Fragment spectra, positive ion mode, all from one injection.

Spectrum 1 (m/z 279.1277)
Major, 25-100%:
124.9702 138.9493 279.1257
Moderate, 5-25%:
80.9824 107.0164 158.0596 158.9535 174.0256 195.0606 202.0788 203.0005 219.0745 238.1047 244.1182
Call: Unknown. Retention time: 1049 s. Energy setting: 15.

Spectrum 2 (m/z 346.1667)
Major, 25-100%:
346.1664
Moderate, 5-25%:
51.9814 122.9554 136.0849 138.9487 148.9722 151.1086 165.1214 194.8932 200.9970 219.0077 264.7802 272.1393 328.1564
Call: Neutral losses: H2O to 328.1564. Retention time: 1047 s. Energy setting: 15.

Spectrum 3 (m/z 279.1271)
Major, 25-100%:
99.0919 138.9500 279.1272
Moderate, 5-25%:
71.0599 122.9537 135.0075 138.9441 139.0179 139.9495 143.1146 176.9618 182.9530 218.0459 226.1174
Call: No annotation. Retention time: 1059 s. Energy setting: 15.

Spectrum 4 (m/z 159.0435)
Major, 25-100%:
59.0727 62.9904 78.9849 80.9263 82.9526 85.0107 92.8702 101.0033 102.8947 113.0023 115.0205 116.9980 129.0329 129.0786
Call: Neutral losses: CH2O to 129.0329, C2H6O to 113.0023. Retention time: 1077 s. Energy setting: 15.

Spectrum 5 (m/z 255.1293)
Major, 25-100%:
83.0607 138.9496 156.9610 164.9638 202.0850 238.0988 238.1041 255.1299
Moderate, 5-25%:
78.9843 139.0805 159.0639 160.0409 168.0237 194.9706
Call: Neutral losses: NH3 to 238.1041. Retention time: 1072 s. Energy setting: 15.

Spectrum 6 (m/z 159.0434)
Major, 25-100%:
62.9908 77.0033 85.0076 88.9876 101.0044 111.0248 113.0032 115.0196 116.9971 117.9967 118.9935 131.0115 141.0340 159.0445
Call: Neutral losses: H2O to 141.0340, C2H4 to 131.0115, C3H6 to 116.9971. Retention time: 1066 s. Energy setting: 15.

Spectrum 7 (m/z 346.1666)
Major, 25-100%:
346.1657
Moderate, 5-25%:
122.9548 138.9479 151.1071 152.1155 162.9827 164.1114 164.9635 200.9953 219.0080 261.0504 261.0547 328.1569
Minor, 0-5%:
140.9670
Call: Neutral losses: H2O to 328.1569. Retention time: 1069 s. Energy setting: 15.

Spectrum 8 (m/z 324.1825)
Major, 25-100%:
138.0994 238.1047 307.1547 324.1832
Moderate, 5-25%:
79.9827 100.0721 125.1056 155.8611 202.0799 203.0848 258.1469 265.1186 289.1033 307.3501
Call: Neutral losses: NH3 to 307.1547. Retention time: 1070 s. Energy setting: 15.

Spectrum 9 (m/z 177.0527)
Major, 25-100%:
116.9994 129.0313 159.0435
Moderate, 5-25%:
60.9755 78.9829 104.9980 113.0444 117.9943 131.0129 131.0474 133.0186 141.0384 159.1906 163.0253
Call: Neutral losses: CH2O2 to 131.0474. Retention time: 1064 s. Energy setting: 15.

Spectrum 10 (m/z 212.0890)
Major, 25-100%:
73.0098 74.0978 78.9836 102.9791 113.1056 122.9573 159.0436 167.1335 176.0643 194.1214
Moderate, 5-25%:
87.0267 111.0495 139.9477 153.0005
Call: Unassigned. Retention time: 1060 s. Energy setting: 15.

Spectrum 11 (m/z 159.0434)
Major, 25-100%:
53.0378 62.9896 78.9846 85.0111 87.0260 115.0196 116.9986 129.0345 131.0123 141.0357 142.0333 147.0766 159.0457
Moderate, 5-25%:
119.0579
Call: Neutral losses: C2H4 to 131.0123. Retention time: 1055 s. Energy setting: 15.

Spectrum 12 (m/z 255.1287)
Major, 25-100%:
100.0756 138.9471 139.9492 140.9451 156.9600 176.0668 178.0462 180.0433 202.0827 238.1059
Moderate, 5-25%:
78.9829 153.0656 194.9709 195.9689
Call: Not annotated. Retention time: 1051 s. Energy setting: 15.

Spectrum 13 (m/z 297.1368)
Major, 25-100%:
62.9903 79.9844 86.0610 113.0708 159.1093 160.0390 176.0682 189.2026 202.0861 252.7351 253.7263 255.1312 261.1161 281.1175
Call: Neutral losses: 2 H2O to 261.1161. Retention time: 1060 s. Energy setting: 15.

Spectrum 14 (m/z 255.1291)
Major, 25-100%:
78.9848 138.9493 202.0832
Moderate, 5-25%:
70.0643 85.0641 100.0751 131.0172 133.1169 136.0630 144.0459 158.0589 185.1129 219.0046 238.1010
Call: Neutral losses: NH3 to 238.1010. Retention time: 1063 s. Energy setting: 15.

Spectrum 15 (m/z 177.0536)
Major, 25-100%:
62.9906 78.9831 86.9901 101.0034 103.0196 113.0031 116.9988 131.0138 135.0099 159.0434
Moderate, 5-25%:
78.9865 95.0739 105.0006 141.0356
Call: Neutral losses: H2O to 159.0434. Retention time: 1074 s. Energy setting: 15.

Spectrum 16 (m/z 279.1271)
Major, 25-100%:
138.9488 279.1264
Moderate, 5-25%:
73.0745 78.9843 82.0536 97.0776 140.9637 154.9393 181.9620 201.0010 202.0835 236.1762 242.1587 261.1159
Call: Neutral losses: H2O to 261.1159. Retention time: 1058 s. Energy setting: 15.

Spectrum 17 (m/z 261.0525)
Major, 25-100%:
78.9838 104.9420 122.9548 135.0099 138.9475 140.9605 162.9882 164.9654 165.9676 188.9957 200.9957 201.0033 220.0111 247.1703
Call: No confident match or formula. Retention time: 1062 s. Energy setting: 15.

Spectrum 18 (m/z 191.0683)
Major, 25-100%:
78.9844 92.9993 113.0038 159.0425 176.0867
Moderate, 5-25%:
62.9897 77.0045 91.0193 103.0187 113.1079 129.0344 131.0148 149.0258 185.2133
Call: Neutral losses: CH4O to 159.0425. Retention time: 1057 s. Energy setting: 15.

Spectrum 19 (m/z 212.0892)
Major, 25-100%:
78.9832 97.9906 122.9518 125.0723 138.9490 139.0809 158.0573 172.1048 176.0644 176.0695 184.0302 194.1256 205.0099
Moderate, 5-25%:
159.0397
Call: Neutral losses: 2 H2O to 176.0695, 3 H2O to 158.0573. Retention time: 1071 s. Energy setting: 15.

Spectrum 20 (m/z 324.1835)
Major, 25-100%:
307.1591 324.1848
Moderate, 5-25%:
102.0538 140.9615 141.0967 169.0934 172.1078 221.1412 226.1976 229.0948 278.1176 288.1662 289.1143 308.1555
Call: Formula candidates: C16H27N3O2P+ 0.08. Retention time: 1056 s. Energy setting: 15.

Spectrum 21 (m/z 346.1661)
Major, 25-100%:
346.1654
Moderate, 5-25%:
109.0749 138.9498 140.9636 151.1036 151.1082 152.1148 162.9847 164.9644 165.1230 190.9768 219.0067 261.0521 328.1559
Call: Neutral losses: H2O to 328.1559. Retention time: 1058 s. Energy setting: 15.

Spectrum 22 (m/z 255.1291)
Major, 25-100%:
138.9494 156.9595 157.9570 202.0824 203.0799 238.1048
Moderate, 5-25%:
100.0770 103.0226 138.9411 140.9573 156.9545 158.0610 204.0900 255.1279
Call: No confident match or formula. Retention time: 1061 s. Energy setting: 15.

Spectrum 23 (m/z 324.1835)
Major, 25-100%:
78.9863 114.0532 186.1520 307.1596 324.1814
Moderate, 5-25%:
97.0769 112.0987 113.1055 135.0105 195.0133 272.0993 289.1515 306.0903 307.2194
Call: Unknown. Retention time: 1057 s. Energy setting: 15.

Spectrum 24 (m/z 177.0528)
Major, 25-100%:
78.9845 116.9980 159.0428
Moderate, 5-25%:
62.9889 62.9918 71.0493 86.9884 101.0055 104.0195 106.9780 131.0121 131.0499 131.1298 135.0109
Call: Neutral losses: H2O to 159.0428, C2H6O to 131.0121. Retention time: 1054 s. Energy setting: 15.

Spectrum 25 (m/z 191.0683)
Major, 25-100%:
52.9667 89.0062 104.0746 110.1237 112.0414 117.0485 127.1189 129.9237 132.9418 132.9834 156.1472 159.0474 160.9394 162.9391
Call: No confident match or formula. Retention time: 1057 s. Energy setting: 15.

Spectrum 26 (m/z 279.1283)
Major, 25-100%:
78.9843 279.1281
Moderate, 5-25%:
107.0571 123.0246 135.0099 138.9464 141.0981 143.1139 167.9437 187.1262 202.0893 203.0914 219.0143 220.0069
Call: Unknown. Retention time: 1069 s. Energy setting: 15.

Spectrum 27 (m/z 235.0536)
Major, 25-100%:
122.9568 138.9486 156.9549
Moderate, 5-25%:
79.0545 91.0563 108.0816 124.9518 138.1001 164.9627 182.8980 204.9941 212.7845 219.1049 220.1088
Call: Unknown. Retention time: 1055 s. Energy setting: 15.

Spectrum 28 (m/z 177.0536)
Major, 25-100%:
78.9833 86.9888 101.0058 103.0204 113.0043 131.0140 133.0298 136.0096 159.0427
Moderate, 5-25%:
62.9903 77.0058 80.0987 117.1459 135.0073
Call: Neutral losses: H2O to 159.0427, C3H6 to 135.0073. Retention time: 1076 s. Energy setting: 15.

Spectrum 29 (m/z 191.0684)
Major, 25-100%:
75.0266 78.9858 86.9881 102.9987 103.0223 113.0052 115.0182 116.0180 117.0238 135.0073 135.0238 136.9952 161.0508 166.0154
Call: No annotation. Retention time: 1068 s. Energy setting: 15.

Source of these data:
MS platform: Waters SYNAPT G2-S
